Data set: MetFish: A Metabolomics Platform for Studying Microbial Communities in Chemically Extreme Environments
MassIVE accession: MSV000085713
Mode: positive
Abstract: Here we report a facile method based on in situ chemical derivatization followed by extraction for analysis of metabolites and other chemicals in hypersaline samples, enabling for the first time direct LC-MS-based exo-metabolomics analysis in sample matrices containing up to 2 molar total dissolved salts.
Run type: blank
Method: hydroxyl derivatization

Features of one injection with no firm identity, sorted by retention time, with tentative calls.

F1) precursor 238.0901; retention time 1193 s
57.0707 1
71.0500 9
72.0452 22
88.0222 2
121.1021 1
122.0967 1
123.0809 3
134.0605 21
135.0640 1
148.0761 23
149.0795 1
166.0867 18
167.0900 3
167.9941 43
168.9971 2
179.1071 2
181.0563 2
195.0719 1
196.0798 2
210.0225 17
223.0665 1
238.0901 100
By mass alone: 72.0452 C3H6NO+, 71.0500 C4H7O+. No formula scored well. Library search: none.

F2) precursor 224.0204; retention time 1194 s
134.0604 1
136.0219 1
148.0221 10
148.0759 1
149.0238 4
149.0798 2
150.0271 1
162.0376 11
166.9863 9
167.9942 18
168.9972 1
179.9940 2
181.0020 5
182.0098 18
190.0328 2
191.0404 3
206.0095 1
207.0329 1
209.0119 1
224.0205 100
[M+H]+ of C10H9NOS2, probably 1-(1,3-benzothiazol-2-ylsulfanyl)propan-2-one, CC(=O)CSc1nc2ccccc2s1. Class: Benzothiazoles.
Structure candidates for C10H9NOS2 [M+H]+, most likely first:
1-(1,3-benzothiazol-2-ylsulfanyl)propan-2-one, CC(=O)CSc1nc2ccccc2s1, p=0.76
not listed, p=0.24
Assigned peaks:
134.0604 C8H8NO+ (loss of C2H2S2)
136.0219 C7H6NS+ from *c1nc2ccccc2s1
148.0221 C8H6NS+ (loss of C2H4OS)
162.0376 C9H8NS+ (loss of CH2OS)
166.9863 C7H5NS2+•
167.9942 C7H6NS2+ from *Sc1nc2ccccc2s1
179.9940 C8H6NS2+ (loss of C2H4O)
181.0020 C8H7NS2+•
182.0098 C8H8NS2+ (loss of C2H2O)
190.0328 C10H8NOS+ (loss of H2S)
191.0404 C10H9NOS+•
224.0205 C10H10NOS2+ precursor

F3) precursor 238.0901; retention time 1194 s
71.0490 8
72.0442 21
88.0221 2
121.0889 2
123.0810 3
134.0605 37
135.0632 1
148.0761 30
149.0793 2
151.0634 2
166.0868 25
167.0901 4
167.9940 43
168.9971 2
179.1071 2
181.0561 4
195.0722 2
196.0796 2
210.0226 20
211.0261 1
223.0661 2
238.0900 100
By mass alone: 123.0810 C8H11O+, 72.0442 C3H6NO+. No formula scored well. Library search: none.

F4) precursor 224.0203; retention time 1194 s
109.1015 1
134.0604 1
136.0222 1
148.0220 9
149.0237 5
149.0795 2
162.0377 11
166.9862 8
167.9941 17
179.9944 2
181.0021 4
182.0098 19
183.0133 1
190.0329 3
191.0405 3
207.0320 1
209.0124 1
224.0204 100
[M+H]+ of C10H9NOS2, probably 1-(1,3-benzothiazol-2-ylsulfanyl)propan-2-one, CC(=O)CSc1nc2ccccc2s1. Class: Benzothiazoles.
Structure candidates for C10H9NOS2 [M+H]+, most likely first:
1-(1,3-benzothiazol-2-ylsulfanyl)propan-2-one, CC(=O)CSc1nc2ccccc2s1, p=0.76
not listed, p=0.24
Assigned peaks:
134.0604 C8H8NO+ (loss of C2H2S2)
148.0220 C8H6NS+ (loss of C2H4OS)
162.0377 C9H8NS+ (loss of CH2OS)
166.9862 C7H5NS2+•
167.9941 C7H6NS2+ from *Sc1nc2ccccc2s1
179.9944 C8H6NS2+ (loss of C2H4O)
181.0021 C8H7NS2+•
182.0098 C8H8NS2+ (loss of C2H2O)
190.0329 C10H8NOS+ (loss of H2S)
191.0405 C10H9NOS+•
224.0204 C10H10NOS2+ precursor

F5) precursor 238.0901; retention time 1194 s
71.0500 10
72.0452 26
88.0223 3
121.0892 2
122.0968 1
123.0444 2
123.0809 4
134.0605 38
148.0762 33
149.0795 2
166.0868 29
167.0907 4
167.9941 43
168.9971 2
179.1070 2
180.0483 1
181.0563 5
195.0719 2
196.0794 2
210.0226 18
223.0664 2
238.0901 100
By mass alone: 72.0452 C3H6NO+, 71.0500 C4H7O+. No formula scored well. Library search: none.

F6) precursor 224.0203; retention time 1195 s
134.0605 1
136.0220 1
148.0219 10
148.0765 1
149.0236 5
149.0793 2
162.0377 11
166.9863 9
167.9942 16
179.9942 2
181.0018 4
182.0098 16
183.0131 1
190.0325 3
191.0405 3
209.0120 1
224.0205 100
[M+H]+ of C10H9NOS2, probably 1-(1,3-benzothiazol-2-ylsulfanyl)propan-2-one, CC(=O)CSc1nc2ccccc2s1. Class: Benzothiazoles.
Structure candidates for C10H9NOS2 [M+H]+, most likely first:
1-(1,3-benzothiazol-2-ylsulfanyl)propan-2-one, CC(=O)CSc1nc2ccccc2s1, p=0.76
not listed, p=0.24
Assigned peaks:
134.0605 C8H8NO+ (loss of C2H2S2)
136.0220 C7H6NS+ from *c1nc2ccccc2s1
148.0219 C8H6NS+ (loss of C2H4OS)
162.0377 C9H8NS+ (loss of CH2OS)
166.9863 C7H5NS2+•
167.9942 C7H6NS2+ from *Sc1nc2ccccc2s1
179.9942 C8H6NS2+ (loss of C2H4O)
181.0018 C8H7NS2+•
182.0098 C8H8NS2+ (loss of C2H2O)
190.0325 C10H8NOS+ (loss of H2S)
191.0405 C10H9NOS+•
224.0205 C10H10NOS2+ precursor

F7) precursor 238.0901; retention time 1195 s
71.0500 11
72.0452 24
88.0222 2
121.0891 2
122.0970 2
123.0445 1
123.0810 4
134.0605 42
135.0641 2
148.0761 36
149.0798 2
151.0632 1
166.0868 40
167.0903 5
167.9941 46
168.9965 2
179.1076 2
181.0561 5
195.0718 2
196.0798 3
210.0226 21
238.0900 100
By mass alone: 123.0810 C8H11O+, 72.0452 C3H6NO+, 71.0500 C4H7O+. No formula scored well. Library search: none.

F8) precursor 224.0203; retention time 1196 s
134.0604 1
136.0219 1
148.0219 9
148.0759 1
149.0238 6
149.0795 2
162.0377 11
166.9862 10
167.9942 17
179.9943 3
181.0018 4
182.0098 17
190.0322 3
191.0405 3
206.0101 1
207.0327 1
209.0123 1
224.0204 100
[M+H]+ of C10H9NOS2, probably 1-(1,3-benzothiazol-2-ylsulfanyl)propan-2-one, CC(=O)CSc1nc2ccccc2s1. Class: Benzothiazoles.
Structure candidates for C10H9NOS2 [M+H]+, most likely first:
1-(1,3-benzothiazol-2-ylsulfanyl)propan-2-one, CC(=O)CSc1nc2ccccc2s1, p=0.76
not listed, p=0.24
Assigned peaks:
134.0604 C8H8NO+ (loss of C2H2S2)
136.0219 C7H6NS+ from *c1nc2ccccc2s1
148.0219 C8H6NS+ (loss of C2H4OS)
148.0759 C9H10NO+ (loss of CS2)
162.0377 C9H8NS+ (loss of CH2OS)
166.9862 C7H5NS2+•
167.9942 C7H6NS2+ from *Sc1nc2ccccc2s1
179.9943 C8H6NS2+ (loss of C2H4O)
181.0018 C8H7NS2+•
182.0098 C8H8NS2+ (loss of C2H2O)
191.0405 C10H9NOS+•
224.0204 C10H10NOS2+ precursor

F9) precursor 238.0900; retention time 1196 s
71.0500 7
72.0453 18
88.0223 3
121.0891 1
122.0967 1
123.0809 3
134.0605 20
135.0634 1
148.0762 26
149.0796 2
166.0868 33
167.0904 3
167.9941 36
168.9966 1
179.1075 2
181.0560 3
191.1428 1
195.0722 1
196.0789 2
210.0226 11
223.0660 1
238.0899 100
Ion formula probably C12H16NO2S+. This ion alone may not settle the call.
Assigned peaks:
71.0500 C4H7O+
72.0453 C3H6NO+
88.0223 C3H6NS+
123.0809 C8H11O+
134.0605 C8H8NO+
148.0762 C9H10NO+ (loss of C3H6OS)
166.0868 C9H12NO2+ (loss of C3H4S)
179.1075 C11H15O2+ (loss of CHNS)
238.0899 C12H16NO2S+ precursor

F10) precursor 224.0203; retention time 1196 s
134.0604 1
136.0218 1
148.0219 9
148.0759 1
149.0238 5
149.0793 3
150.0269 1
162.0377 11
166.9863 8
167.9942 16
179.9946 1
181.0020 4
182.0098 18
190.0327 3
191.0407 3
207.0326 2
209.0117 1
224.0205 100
[M+H]+ of C10H9NOS2, probably 1-(1,3-benzothiazol-2-ylsulfanyl)propan-2-one, CC(=O)CSc1nc2ccccc2s1. Class: Benzothiazoles.
Structure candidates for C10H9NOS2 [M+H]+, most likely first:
1-(1,3-benzothiazol-2-ylsulfanyl)propan-2-one, CC(=O)CSc1nc2ccccc2s1, p=0.75
not listed, p=0.25
Assigned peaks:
134.0604 C8H8NO+ (loss of C2H2S2)
136.0218 C7H6NS+ from *c1nc2ccccc2s1
148.0219 C8H6NS+ (loss of C2H4OS)
148.0759 C9H10NO+ (loss of CS2)
162.0377 C9H8NS+ (loss of CH2OS)
166.9863 C7H5NS2+•
167.9942 C7H6NS2+ from *Sc1nc2ccccc2s1
179.9946 C8H6NS2+ (loss of C2H4O)
181.0020 C8H7NS2+•
182.0098 C8H8NS2+ (loss of C2H2O)
190.0327 C10H8NOS+ (loss of H2S)
191.0407 C10H9NOS+•
224.0205 C10H10NOS2+ precursor

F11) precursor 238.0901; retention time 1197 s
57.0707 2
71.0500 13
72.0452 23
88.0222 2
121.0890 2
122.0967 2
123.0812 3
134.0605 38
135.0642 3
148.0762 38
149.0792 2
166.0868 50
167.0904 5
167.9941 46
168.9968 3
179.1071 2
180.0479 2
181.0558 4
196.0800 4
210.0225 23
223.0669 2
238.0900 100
By mass alone: 123.0812 C8H11O+, 72.0452 C3H6NO+, 71.0500 C4H7O+. No formula scored well. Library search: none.

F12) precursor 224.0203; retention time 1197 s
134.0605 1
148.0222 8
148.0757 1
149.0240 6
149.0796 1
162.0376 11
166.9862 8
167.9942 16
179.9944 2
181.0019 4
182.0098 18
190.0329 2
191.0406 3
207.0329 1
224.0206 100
[M+H]+ of C10H9NOS2, probably 1-(1,3-benzothiazol-2-ylsulfanyl)propan-2-one, CC(=O)CSc1nc2ccccc2s1. Class: Benzothiazoles.
Structure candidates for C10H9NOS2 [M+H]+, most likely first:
1-(1,3-benzothiazol-2-ylsulfanyl)propan-2-one, CC(=O)CSc1nc2ccccc2s1, p=0.76
not listed, p=0.24
Assigned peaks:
134.0605 C8H8NO+ (loss of C2H2S2)
148.0222 C8H6NS+ (loss of C2H4OS)
162.0376 C9H8NS+ (loss of CH2OS)
166.9862 C7H5NS2+•
167.9942 C7H6NS2+ from *Sc1nc2ccccc2s1
179.9944 C8H6NS2+ (loss of C2H4O)
181.0019 C8H7NS2+•
182.0098 C8H8NS2+ (loss of C2H2O)
190.0329 C10H8NOS+ (loss of H2S)
191.0406 C10H9NOS+•
224.0206 C10H10NOS2+ precursor

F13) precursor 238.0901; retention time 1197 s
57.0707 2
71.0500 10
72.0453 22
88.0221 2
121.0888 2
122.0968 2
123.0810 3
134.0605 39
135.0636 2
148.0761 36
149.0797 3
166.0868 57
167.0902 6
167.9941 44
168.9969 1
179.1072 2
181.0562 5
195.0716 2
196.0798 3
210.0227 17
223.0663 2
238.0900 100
By mass alone: 123.0810 C8H11O+, 72.0453 C3H6NO+, 71.0500 C4H7O+. No formula scored well. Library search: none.

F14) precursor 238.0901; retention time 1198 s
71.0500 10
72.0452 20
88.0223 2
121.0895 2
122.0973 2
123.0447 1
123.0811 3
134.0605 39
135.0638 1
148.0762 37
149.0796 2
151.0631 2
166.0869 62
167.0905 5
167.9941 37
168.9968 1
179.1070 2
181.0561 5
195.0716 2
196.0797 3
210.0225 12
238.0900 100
Ranked ion formulas (unconfirmed): C12H16NO2S+ (72% of fragment height). The first would be C12H15NO2S as [M+H]+. If C12H16NO2S+: main product ions: 196.0797 C10H14NOS+, 166.0869 C9H12NO2+, 148.0762 C9H10NO+, 134.0605 C8H8NO+, 123.0811 C8H11O+, 72.0452 C3H6NO+, 71.0500 C4H7O+. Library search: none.

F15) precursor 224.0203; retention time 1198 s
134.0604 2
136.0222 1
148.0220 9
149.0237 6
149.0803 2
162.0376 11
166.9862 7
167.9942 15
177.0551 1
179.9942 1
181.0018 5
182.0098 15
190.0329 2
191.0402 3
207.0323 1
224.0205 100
[M+H]+ of C10H9NOS2, probably 1-(1,3-benzothiazol-2-ylsulfanyl)propan-2-one, CC(=O)CSc1nc2ccccc2s1. Class: Benzothiazoles.
Structure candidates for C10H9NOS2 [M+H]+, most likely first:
1-(1,3-benzothiazol-2-ylsulfanyl)propan-2-one, CC(=O)CSc1nc2ccccc2s1, p=0.76
not listed, p=0.24
Assigned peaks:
134.0604 C8H8NO+ (loss of C2H2S2)
136.0222 C7H6NS+ from *c1nc2ccccc2s1
148.0220 C8H6NS+ (loss of C2H4OS)
162.0376 C9H8NS+ (loss of CH2OS)
166.9862 C7H5NS2+•
167.9942 C7H6NS2+ from *Sc1nc2ccccc2s1
179.9942 C8H6NS2+ (loss of C2H4O)
181.0018 C8H7NS2+•
182.0098 C8H8NS2+ (loss of C2H2O)
190.0329 C10H8NOS+ (loss of H2S)
191.0402 C10H9NOS+•
224.0205 C10H10NOS2+ precursor

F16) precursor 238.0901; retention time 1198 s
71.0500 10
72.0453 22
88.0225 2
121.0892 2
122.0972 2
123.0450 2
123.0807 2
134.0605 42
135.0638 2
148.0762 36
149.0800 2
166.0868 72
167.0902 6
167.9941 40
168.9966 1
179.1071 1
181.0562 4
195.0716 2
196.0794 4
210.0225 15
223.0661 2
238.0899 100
By mass alone: 72.0453 C3H6NO+, 71.0500 C4H7O+. No formula scored well. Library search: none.

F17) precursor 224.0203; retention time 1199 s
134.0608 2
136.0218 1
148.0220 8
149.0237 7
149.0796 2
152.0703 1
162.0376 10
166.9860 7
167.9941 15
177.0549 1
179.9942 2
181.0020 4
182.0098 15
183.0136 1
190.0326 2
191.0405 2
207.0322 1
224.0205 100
[M+H]+ of C10H9NOS2, probably 1-(1,3-benzothiazol-2-ylsulfanyl)propan-2-one, CC(=O)CSc1nc2ccccc2s1. Class: Benzothiazoles.
Structure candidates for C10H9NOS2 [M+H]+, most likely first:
1-(1,3-benzothiazol-2-ylsulfanyl)propan-2-one, CC(=O)CSc1nc2ccccc2s1, p=0.75
not listed, p=0.25
Assigned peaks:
134.0608 C8H8NO+ (loss of C2H2S2)
136.0218 C7H6NS+ from *c1nc2ccccc2s1
148.0220 C8H6NS+ (loss of C2H4OS)
162.0376 C9H8NS+ (loss of CH2OS)
166.9860 C7H5NS2+•
167.9941 C7H6NS2+ from *Sc1nc2ccccc2s1
179.9942 C8H6NS2+ (loss of C2H4O)
181.0020 C8H7NS2+•
182.0098 C8H8NS2+ (loss of C2H2O)
190.0326 C10H8NOS+ (loss of H2S)
191.0405 C10H9NOS+•
224.0205 C10H10NOS2+ precursor

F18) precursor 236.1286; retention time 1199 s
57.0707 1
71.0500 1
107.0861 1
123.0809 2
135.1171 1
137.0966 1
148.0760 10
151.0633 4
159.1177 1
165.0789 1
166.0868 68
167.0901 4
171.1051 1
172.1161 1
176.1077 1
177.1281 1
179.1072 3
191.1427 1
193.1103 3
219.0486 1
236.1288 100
C13H18NO3+; most likely C13H17NO3 as [M+H]+. No structure assigned.
Structure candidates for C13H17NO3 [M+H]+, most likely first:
CN(C)c1ccc(C(=O)OCC=CCO)cc1 (in silico), p=0.09
CC(=O)C(C)OC(=O)c1ccc(N(C)C)cc1 (in silico), p=0.03
not listed, p=0.88
Assigned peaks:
148.0760 C9H10NO+ (loss of C4H8O2)
166.0868 C9H12NO2+ (loss of C4H6O)
179.1072 C11H15O2+ (loss of C2H3NO)
236.1288 C13H18NO3+ precursor

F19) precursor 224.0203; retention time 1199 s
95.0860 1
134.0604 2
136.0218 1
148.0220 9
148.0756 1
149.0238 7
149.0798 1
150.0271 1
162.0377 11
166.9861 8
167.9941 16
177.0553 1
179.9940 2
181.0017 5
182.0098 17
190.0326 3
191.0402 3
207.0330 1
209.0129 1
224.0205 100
[M+H]+ of C10H9NOS2, probably 1-(1,3-benzothiazol-2-ylsulfanyl)propan-2-one, CC(=O)CSc1nc2ccccc2s1. Class: Benzothiazoles.
Structure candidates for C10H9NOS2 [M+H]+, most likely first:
1-(1,3-benzothiazol-2-ylsulfanyl)propan-2-one, CC(=O)CSc1nc2ccccc2s1, p=0.75
not listed, p=0.25
Assigned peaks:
134.0604 C8H8NO+ (loss of C2H2S2)
136.0218 C7H6NS+ from *c1nc2ccccc2s1
148.0220 C8H6NS+ (loss of C2H4OS)
162.0377 C9H8NS+ (loss of CH2OS)
166.9861 C7H5NS2+•
167.9941 C7H6NS2+ from *Sc1nc2ccccc2s1
179.9940 C8H6NS2+ (loss of C2H4O)
181.0017 C8H7NS2+•
182.0098 C8H8NS2+ (loss of C2H2O)
190.0326 C10H8NOS+ (loss of H2S)
191.0402 C10H9NOS+•
224.0205 C10H10NOS2+ precursor

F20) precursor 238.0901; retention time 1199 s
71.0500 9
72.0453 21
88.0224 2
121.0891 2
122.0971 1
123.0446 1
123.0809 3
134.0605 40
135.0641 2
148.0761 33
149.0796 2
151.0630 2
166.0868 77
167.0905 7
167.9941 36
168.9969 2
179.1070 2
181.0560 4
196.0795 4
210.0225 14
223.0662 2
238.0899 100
By mass alone: 72.0453 C3H6NO+, 71.0500 C4H7O+. No formula scored well. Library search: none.

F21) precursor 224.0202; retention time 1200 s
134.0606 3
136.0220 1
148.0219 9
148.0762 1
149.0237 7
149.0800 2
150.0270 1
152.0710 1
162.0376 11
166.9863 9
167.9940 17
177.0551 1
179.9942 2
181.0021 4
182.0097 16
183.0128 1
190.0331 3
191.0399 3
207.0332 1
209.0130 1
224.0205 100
[M+H]+ of C10H9NOS2, probably 1-(1,3-benzothiazol-2-ylsulfanyl)propan-2-one, CC(=O)CSc1nc2ccccc2s1. Class: Benzothiazoles.
Structure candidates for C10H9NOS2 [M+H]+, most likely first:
1-(1,3-benzothiazol-2-ylsulfanyl)propan-2-one, CC(=O)CSc1nc2ccccc2s1, p=0.75
not listed, p=0.25
Assigned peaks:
134.0606 C8H8NO+ (loss of C2H2S2)
136.0220 C7H6NS+ from *c1nc2ccccc2s1
148.0219 C8H6NS+ (loss of C2H4OS)
162.0376 C9H8NS+ (loss of CH2OS)
166.9863 C7H5NS2+•
167.9940 C7H6NS2+ from *Sc1nc2ccccc2s1
179.9942 C8H6NS2+ (loss of C2H4O)
181.0021 C8H7NS2+•
182.0097 C8H8NS2+ (loss of C2H2O)
190.0331 C10H8NOS+ (loss of H2S)
224.0205 C10H10NOS2+ precursor

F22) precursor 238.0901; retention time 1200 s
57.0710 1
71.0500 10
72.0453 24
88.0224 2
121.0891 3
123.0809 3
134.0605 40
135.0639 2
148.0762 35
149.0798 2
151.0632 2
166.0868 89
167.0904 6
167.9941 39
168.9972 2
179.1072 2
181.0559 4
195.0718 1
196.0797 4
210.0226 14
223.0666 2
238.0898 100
By mass alone: 72.0453 C3H6NO+, 71.0500 C4H7O+. No formula scored well. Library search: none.
